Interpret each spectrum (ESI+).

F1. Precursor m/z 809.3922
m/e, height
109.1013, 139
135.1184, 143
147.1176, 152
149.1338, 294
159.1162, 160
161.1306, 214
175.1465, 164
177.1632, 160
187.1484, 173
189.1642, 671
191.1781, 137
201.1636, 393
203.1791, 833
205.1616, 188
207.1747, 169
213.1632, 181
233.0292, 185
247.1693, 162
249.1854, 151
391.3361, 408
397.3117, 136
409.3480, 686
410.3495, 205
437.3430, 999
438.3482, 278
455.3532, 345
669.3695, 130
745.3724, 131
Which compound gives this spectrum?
Best ion formula, uncertain: C41H61O16+. It comes off at 5.0 min.
Assigned peaks: 109.1013: C8H13+; 147.1176: C11H15+; 149.1338: C11H17+; 159.1162: C12H15+; 187.1484: C14H19+; 189.1642: C14H21+; 201.1636: C15H21+; 203.1791: C15H23+; 207.1747: C14H23O+; 233.0292: C8H9O8+; 247.1693: C16H23O2+; 249.1854: C16H25O2+; 391.3361: C29H43+; 397.3117: C27H41O2+; 409.3480: C29H45O+; 437.3430: C30H45O2+; 455.3532: C30H47O3+
Ranked candidates for C41H60O16 [M+H]+: 13% CC1(C)CCC2(C(=O)O)CCC3(C)C(=CCC4C5(C)CCC(OC6OC(C(=O)O)C7OC(O)(C(=O)O)C(OCC(=O)O)OC7C6O)C(C)(CO)C5CCC43C)C2C1 (in silico); 87% something else

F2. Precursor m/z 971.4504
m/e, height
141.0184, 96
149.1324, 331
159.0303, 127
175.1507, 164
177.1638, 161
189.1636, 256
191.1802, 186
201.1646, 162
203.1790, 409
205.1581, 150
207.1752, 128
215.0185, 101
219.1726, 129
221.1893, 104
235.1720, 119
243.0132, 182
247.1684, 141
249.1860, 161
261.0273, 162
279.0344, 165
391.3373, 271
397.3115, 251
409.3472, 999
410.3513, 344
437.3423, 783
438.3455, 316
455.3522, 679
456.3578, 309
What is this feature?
Best ion formula, uncertain: C47H71O21+. It comes off at 5.1 min.
Assigned peaks: 141.0184: C6H5O4+; 149.1324: C11H17+; 177.1638: C13H21+; 189.1636: C14H21+; 191.1802: C14H23+; 201.1646: C15H21+; 203.1790: C15H23+; 207.1752: C14H23O+; 215.0185: C8H7O7+; 243.0132: C9H7O8+; 249.1860: C16H25O2+; 279.0344: C9H11O10+; 391.3373: C29H43+; 397.3115: C27H41O2+; 409.3472: C29H45O+; 437.3423: C30H45O2+; 455.3522: C30H47O3+

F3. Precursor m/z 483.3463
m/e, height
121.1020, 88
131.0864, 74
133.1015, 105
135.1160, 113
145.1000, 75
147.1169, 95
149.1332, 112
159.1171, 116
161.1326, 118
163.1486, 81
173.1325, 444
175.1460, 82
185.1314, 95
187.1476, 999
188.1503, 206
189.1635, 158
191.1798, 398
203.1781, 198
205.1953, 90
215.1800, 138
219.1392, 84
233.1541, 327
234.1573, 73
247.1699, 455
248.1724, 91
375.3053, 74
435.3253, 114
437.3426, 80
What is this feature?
Composition C31H47O4+; not identified further. Class: Prenol lipids. It comes off at 5.4 min.
Assigned peaks: 121.1020: C9H13+; 131.0864: C10H11+; 133.1015: C10H13+; 147.1169: C11H15+; 149.1332: C11H17+; 159.1171: C12H15+; 161.1326: C12H17+; 163.1486: C12H19+; 173.1325: C13H17+; 189.1635: C14H21+; 191.1798: C14H23+; 205.1953: C15H25+; 215.1800: C16H23+; 219.1392: C14H19O2+; 233.1541: C15H21O2+; 247.1699: C16H23O2+; 375.3053: C28H39+ (C3H8O4 lost); 435.3253: C30H43O2+ (CH4O2 lost); 437.3426: C30H45O2+ (CH2O2 lost)

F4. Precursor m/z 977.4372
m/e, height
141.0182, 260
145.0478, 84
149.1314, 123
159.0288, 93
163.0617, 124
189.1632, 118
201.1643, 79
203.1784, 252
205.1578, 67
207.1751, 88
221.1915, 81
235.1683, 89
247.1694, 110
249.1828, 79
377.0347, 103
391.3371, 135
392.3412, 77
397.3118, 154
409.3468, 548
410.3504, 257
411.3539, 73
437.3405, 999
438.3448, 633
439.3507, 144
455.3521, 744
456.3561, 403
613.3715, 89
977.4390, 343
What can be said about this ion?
Tentatively CC1(C)CCC2(C(=O)OC3OC(CO)C(O)C(O)C3O)CCC3(C)C(=CCC4C5(C)CCC(OC6OC(C(=O)O)C(O)C7OC(O)(C(=O)O)C(OCC(=O)O)OC67)C(C)(C)C5CCC43C)C2C1 or a related isomer (C47H70O20, [M+Na]+). It comes off at 5.5 min.
Assigned peaks: 141.0182: C6H5O4+; 145.0478: C4H10NaO4+; 159.0288: C6H7O5+; 201.1643: C15H21+; 207.1751: C14H23O+; 221.1915: C15H25O+; 235.1683: C13H24NaO2+; 247.1694: C16H23O2+; 249.1828: C14H26NaO2+; 391.3371: C29H43+; 397.3118: C27H41O2+; 409.3468: C29H45O+; 437.3405: C28H46NaO2+; 613.3715: C34H54NaO8+; 977.4390: C47H70NaO20+ precursor
Ranked candidates for C47H70O20 [M+Na]+: 23% CC1(C)CCC2(C(=O)OC3OC(CO)C(O)C(O)C3O)CCC3(C)C(=CCC4C5(C)CCC(OC6OC(C(=O)O)C7OC(O)(C(=O)O)C(OCC(=O)O)OC7C6O)C(C)(C)C5CCC43C)C2C1; 6% CC1(C)CCC2(C(=O)OC3OC(CO)C(O)C(O)C3O)CCC3(C)C(=CCC4C5(C)CCC(OC6OC(C(=O)O)C(O)C7OC(O)(C(=O)O)C(OCC(=O)O)OC67)C(C)(C)C5CCC43C)C2C1; 71% something else

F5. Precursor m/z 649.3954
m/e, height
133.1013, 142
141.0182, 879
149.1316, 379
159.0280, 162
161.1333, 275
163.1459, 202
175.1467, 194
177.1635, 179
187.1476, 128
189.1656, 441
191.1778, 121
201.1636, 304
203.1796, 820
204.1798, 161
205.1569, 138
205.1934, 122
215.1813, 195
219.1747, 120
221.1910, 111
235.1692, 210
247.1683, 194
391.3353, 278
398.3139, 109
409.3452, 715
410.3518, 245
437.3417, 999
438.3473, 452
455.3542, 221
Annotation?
Fragments with one fitting formula: 161.1333 C12H17+, 133.1013 C10H13+. It comes off at 5.5 min.

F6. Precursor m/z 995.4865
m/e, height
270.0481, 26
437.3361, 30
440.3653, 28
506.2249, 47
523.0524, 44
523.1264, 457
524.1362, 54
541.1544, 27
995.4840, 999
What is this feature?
Composition C48H76NaO20+; not identified further. Another ion of the same compound would help confirm this. It comes off at 5.5 min.

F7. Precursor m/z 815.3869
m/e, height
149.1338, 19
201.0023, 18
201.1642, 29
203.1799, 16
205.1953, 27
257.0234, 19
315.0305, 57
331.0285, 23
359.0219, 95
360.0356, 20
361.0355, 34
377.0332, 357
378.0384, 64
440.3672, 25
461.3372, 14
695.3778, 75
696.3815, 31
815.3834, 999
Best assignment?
Tentatively Betavulgaroside II, CC1(C)CCC2(C(=O)O)CCC3(C)C(=CCC4C5(C)CCC(OC6OC(C(=O)O)C7OC(O)(C(=O)O)C(OCC(=O)O)OC7C6O)C(C)(C)C5CCC43C)C2C1 or a related isomer (C41H60O15, [M+Na]+). It comes off at 6.5 min.
Assigned peaks: 149.1338: C11H17+; 201.1642: C15H21+; 203.1799: C15H23+; 205.1953: C15H25+; 331.0285: C10H12NaO11+; 359.0219: C11H12NaO12+; 377.0332: C11H14NaO13+; 695.3778: C38H56NaO10+ (C3H4O5 lost); 815.3834: C41H60NaO15+ precursor
Ranked candidates for C41H60O15 [M+Na]+: 55% Betavulgaroside II, CC1(C)CCC2(C(=O)O)CCC3(C)C(=CCC4C5(C)CCC(OC6OC(C(=O)O)C7OC(O)(C(=O)O)C(OCC(=O)O)OC7C6O)C(C)(C)C5CCC43C)C2C1; 45% something else

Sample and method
Source given for the study: food metagenome
MS platform: maXis
Extract: ethanol-water
Method: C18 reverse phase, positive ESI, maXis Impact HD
Material: food
Title: GFOP - Food - Plate1-26;28
